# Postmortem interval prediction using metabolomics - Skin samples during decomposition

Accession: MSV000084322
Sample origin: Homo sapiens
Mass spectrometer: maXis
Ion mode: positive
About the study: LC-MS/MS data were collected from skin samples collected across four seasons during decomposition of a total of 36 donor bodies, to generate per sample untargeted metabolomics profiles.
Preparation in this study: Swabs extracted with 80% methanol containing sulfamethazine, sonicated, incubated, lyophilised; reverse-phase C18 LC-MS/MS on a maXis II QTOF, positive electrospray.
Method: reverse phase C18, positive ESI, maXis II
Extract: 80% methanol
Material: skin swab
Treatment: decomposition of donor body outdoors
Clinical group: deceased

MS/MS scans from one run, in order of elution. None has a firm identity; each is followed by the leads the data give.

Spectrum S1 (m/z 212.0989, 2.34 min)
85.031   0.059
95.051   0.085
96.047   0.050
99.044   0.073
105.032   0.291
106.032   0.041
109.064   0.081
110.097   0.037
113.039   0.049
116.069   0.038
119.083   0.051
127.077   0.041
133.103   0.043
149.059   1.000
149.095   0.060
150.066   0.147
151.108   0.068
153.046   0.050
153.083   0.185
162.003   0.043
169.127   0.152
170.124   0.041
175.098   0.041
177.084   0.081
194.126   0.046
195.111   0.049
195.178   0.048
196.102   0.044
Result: Ion C11H15O4+, likely [M+H]+ of C11H14O4; structure open. What was isolated is the M+1 isotope of that ion.

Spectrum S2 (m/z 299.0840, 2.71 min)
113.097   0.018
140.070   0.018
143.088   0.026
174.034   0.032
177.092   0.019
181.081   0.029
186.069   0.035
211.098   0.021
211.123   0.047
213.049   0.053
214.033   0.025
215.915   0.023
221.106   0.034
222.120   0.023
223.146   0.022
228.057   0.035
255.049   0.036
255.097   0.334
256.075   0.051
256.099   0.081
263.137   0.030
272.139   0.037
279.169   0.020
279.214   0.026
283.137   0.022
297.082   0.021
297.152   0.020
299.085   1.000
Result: Precursor loses CO2 to 255.097. Ranked ion formulas (unconfirmed): C16H15N2O2S+ (55% of fragment height). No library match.

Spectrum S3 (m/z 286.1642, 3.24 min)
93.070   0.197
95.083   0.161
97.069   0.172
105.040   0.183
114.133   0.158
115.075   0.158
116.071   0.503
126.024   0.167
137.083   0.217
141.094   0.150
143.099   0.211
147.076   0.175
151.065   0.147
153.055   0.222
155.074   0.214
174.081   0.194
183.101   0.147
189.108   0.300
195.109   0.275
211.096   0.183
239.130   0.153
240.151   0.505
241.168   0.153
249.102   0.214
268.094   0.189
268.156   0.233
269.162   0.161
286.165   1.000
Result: Precursor loses H2O to 268.156. By mass alone: 116.071 C5H10NO2+, 93.070 C7H9+. Formula: undetermined. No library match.

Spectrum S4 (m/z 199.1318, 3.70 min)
85.027   1.000 (C4H5O2+ (loss of C7H14O))
85.955   0.049
93.067   0.076
95.056   0.107
109.103   0.145 (C8H13+ (loss of C3H6O3))
121.098   0.109
137.093   0.107
139.088   0.109
142.153   0.088
153.086   0.162
153.104   0.109
153.127   0.312 (C10H17O+ (loss of CH2O2))
154.113   0.090
163.101   0.074
163.120   0.240
166.133   0.053
181.084   0.166
181.124   0.959 (C11H17O2+ (loss of H2O))
182.080   0.090
182.125   0.158
199.130   0.475
Result: Composition C11H19O3+; not identified further. A better scan would help confirm this.

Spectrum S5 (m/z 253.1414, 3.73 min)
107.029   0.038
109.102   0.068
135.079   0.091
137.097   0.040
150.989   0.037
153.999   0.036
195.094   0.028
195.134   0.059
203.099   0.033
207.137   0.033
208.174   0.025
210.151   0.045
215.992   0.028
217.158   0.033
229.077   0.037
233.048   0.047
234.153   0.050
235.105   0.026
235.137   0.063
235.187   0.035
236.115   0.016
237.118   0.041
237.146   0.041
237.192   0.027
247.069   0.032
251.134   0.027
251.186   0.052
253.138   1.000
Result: Precursor loses NH3 to 236.115, CH2O2 to 207.137. By mass alone: 109.102 C8H13+. Formula: undetermined. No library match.

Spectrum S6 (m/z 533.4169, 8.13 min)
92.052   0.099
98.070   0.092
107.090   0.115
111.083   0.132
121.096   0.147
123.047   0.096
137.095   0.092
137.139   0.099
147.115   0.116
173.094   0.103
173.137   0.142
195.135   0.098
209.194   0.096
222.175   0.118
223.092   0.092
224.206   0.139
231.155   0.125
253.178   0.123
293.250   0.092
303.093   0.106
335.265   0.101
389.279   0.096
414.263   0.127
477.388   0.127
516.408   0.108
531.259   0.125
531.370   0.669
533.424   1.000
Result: By mass alone: 121.096 C4H13N2O2+. Formula: undetermined. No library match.

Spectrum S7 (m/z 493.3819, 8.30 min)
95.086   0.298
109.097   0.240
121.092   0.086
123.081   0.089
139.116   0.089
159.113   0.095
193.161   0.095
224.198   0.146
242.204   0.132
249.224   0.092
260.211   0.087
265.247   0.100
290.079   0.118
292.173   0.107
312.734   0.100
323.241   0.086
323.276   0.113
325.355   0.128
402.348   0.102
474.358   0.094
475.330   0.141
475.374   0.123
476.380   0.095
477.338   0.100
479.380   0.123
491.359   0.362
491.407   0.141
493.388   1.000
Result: Precursor loses H2O to 475.374. By mass alone: 95.086 C7H11+. Formula: undetermined. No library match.

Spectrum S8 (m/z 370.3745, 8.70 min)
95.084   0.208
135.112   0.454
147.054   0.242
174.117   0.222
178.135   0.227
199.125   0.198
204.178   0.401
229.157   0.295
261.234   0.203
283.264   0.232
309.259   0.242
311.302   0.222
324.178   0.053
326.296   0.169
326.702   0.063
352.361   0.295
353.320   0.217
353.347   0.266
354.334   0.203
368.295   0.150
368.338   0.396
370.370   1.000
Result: Precursor loses NH3 to 353.347, C3H9N to 311.302. By mass alone: 135.112 C5H15N2O2+. Formula: undetermined. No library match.
